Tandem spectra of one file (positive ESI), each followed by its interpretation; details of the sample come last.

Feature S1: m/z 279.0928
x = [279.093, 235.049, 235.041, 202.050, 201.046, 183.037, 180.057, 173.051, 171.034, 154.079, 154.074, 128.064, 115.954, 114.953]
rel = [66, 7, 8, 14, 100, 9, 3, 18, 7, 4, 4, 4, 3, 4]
assignment = ["C18H16OP+ (precursor)", "", "", "", "C12H10OP+", "", "", "", "", "", "", "", "", ""]
Call: [M+H]+ of C18H15OP; best candidate, uncertain: Triphenylphosphine oxide, O=P(c1ccccc1)(c1ccccc1)c1ccccc1. Class: Benzene and substituted derivatives. A better scan would help confirm this. Confidence 0.67. tR 564 s. Collision energy 15.
Chance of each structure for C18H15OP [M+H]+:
  Triphenylphosphine oxide, O=P(c1ccccc1)(c1ccccc1)c1ccccc1 (67%)
  not listed (33%)

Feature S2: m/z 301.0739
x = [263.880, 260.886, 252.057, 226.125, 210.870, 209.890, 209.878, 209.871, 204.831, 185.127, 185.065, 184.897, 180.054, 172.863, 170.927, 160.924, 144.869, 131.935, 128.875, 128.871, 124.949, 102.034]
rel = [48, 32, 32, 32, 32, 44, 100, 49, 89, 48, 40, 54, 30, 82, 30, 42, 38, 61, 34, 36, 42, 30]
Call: Best ion formula, uncertain: C18H15NaOP+. This ion alone may not settle the call. Some main peaks are unassigned, so the spectrum may be mixed. tR 573 s. Collision energy 15.

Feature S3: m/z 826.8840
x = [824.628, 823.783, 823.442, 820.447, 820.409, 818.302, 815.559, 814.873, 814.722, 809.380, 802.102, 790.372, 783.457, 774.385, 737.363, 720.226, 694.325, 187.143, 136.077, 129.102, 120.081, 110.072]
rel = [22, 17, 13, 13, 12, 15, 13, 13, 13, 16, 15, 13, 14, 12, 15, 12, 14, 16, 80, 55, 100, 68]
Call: No formula scored well. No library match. The spectrum may be mixed. tR 623 s. Collision energy 15.

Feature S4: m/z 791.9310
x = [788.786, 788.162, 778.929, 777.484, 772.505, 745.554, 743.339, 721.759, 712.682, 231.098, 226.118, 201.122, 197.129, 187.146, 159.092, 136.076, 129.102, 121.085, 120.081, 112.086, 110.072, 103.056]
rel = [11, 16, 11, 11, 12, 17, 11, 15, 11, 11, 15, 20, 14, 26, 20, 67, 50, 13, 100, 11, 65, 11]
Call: No formula scored well. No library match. The spectrum may be mixed. tR 636 s. Collision energy 15.

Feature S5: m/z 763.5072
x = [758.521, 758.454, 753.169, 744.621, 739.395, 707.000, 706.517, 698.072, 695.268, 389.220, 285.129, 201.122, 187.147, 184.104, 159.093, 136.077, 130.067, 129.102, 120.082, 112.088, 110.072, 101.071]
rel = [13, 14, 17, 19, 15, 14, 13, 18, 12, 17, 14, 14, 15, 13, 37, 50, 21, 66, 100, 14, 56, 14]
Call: No formula scored well. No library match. The spectrum may be mixed. tR 645 s. Collision energy 15.

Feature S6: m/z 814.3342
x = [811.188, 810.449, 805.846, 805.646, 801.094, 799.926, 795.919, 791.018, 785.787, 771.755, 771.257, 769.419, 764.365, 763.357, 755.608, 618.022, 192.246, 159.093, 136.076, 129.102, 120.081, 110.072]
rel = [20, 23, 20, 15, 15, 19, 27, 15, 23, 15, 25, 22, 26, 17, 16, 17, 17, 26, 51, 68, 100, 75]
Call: No formula scored well. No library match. The spectrum may be mixed. tR 645 s. Collision energy 15.

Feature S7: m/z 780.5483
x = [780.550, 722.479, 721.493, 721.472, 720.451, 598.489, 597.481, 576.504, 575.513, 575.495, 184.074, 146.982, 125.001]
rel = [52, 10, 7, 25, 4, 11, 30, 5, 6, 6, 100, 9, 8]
assignment = ["C42H80NNaO8P+ (precursor)", "", "", "", "", "C33H70NNaO4P+", "", "", "", "", "", "C2H5NaO4P+", ""]
Call: Best ion formula, uncertain: C42H80NNaO8P+. Class: Glycerophospholipids. Confidence 0.62. The spectrum may be mixed. tR 693 s. Collision energy 15.

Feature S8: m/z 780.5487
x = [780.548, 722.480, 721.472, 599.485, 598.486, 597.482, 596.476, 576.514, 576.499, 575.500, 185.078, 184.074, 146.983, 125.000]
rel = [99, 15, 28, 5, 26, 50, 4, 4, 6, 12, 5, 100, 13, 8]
assignment = ["C42H80NNaO8P+ (precursor)", "", "C39H71NaO8P+", "", "", "", "", "", "", "", "", "", "C2H5NaO4P+", ""]
Call: Best ion formula, uncertain: C42H80NNaO8P+. Class: Glycerophospholipids. Confidence 0.62. tR 707 s. Collision energy 15.

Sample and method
Instrument: Waters SYNAPT G2-S
